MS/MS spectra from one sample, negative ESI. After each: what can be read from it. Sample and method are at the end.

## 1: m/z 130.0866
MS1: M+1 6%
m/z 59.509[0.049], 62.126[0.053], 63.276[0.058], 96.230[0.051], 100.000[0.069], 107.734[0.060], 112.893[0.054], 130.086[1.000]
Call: Best ion formula, uncertain: C6H12NO2-. This scan alone may not settle the call. It comes off at 25 s. CE 57.

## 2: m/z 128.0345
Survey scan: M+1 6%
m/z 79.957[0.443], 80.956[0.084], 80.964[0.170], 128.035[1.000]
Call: Best ion formula, uncertain: C5H6NO3-. It comes off at 27 s. CE 57.

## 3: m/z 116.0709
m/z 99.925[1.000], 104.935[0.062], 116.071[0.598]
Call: Composition C5H10NO2-; not identified further. This scan alone may not settle the call. The spectrum may be mixed. It comes off at 29 s. CE 57.

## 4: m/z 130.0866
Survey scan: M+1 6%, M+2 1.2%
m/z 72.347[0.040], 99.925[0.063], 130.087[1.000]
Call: Best ion formula, uncertain: C6H12NO2-. This scan alone may not settle the call. It comes off at 29 s. CE 57.

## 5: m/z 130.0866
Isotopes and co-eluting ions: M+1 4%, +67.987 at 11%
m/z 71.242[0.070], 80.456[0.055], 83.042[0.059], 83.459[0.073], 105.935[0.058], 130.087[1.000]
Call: Best ion formula, uncertain: C6H12NO2-. This scan alone may not settle the call. It comes off at 33 s. CE 57.

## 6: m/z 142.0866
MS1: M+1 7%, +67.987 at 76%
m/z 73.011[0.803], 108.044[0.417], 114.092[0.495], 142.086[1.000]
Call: Best ion formula, uncertain: C7H12NO2-. Estimated probability 0.70. It comes off at 34 s. CE 57.
Candidates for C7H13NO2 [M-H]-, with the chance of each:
N-(3-methylbutyl)-2-oxoacetamide, CC(C)CCNC(=O)C=O (0.13)
N-formyl-3-methylpentanamide, CCC(C)CC(=O)NC=O (0.04)
CCC(C)CNC(=O)C=O (in silico) (0.03)
not listed (0.80)
Peaks:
142.086 C7H12NO2- (precursor)
114.092 C6H12NO- loss of CO
108.044 C6H6NO- loss of CH6O

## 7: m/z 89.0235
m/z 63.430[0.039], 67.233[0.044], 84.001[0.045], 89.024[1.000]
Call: Best ion formula, uncertain: C3H5O3-. May be an in-source fragment. It comes off at 35 s. CE 57.

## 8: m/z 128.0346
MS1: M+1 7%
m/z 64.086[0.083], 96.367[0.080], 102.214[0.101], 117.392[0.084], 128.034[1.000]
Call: Best ion formula, uncertain: C5H6NO3-. This scan alone may not settle the call. It comes off at 36 s. CE 57.

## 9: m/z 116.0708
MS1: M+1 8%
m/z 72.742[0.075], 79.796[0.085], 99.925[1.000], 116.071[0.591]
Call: Composition C5H10NO2-; not identified further. This scan alone may not settle the call. It comes off at 37 s. CE 57.

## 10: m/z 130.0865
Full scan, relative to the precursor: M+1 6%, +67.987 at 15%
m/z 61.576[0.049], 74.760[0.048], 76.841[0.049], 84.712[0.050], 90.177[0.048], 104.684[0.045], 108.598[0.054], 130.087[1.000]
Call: Composition C6H12NO2-; not identified further. This scan alone may not settle the call. It comes off at 37 s. CE 57.

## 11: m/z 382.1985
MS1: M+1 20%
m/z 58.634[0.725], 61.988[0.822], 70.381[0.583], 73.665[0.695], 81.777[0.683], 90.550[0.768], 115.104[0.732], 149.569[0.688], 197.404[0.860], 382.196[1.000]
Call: Composition C18H28N3O6-; not identified further. This scan alone may not settle the call. Much of the strong signal is not assigned to this ion. It comes off at 38 s. CE 57.

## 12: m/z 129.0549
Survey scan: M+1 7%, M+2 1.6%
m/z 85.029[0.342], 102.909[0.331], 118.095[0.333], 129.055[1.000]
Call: Best ion formula, uncertain: C6H9O3-. It comes off at 40 s. CE 57.

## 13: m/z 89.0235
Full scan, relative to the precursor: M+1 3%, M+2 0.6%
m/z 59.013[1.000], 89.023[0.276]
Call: Best ion formula, uncertain: C3H5O3-. May be an in-source fragment. Estimated probability 0.84. It comes off at 43 s. CE 57.
Peaks:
89.023 C3H5O3- (precursor)
59.013 C2H3O2- loss of CH2O

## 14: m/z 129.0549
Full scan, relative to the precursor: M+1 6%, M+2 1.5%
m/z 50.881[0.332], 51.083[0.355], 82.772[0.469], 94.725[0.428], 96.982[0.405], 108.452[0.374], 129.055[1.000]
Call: Best ion formula, uncertain: C6H9O3-. This scan alone may not settle the call. Much of the strong signal is not assigned to this ion. It comes off at 45 s. CE 57.

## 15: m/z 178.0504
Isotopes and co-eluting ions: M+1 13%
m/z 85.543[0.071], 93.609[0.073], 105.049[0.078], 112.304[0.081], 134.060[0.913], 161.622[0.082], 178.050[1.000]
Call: Ion C9H8NO3-, likely [M-H]- of C9H9NO3; structure open. This scan alone may not settle the call. Estimated probability 0.91. It comes off at 50 s. CE 57.
Candidates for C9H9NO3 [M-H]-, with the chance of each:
4-Acetamidobenzoic acid, CC(=O)Nc1ccc(C(=O)O)cc1 (0.32)
Hippuric acid, O=C(O)CNC(=O)c1ccccc1 (0.05)
not listed (0.63)
Peaks:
178.050 C9H8NO3- (precursor)
134.060 C8H8NO- loss of CO2

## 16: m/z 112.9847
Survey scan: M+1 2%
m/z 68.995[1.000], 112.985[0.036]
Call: Likely Trifluoroacetic acid, O=C(O)C(F)(F)F (C2HF3O2, [M-H]-). Class: Carboxylic acids and derivatives. This scan alone may not settle the call. Estimated probability 0.77. It comes off at 51 s. CE 57.
Candidates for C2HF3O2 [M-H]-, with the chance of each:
Trifluoroacetic acid, O=C(O)C(F)(F)F (0.77)
not listed (0.23)
Peaks:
112.985 C2F3O2- (precursor)
68.995 CF3- loss of CO2

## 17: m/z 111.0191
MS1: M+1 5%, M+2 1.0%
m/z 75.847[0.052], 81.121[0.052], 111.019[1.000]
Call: Best ion formula, uncertain: C4H3N2O2-. This scan alone may not settle the call. It comes off at 51 s. CE 57.

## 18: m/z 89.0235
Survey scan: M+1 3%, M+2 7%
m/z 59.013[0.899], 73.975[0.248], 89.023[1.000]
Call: Ion C3H5O3-, likely [M-H]- of C3H6O3; structure open. This scan alone may not settle the call. Estimated probability 0.74. It comes off at 52 s. CE 57.
Candidates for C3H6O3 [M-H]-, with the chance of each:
3-hydroxypropionic acid, O=C(O)CCO (0.05)
Methoxyacetic acid, COCC(=O)O (0.03)
3-(hydroxymethyl)oxiran-2-ol, OCC1OC1O (0.03)
not listed (0.89)
Peaks:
89.023 C3H5O3- (precursor)
59.013 C2H3O2- loss of CH2O

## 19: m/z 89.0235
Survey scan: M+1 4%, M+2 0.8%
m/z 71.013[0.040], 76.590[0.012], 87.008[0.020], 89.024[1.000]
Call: Ion C3H5O3-, likely [M-H]- of C3H6O3; structure open. This scan alone may not settle the call. Estimated probability 0.90. It comes off at 56 s. CE 57.
Candidates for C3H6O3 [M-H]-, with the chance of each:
Lactic acid, CC(O)C(=O)O (0.13)
Dihydroxyacetone, O=C(CO)CO (0.08)
1-hydroperoxyprop-2-en-1-ol, C=CC(O)OO (0.03)
not listed (0.76)
Peaks:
89.024 C3H5O3- (precursor)
71.013 C3H3O2- loss of H2O

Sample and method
Mass spectrometer: Thermo Q Exactive HF hybrid Orbitrap
Preparation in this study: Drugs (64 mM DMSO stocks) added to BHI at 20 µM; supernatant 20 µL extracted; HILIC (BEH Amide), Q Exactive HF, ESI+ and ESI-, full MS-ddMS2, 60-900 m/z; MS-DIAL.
Material: bacterial growth medium
Run type: medium control
Treatment: Zolmitriptan
Dose: 20 µM
Medium: Brain Heart Infusion
Project: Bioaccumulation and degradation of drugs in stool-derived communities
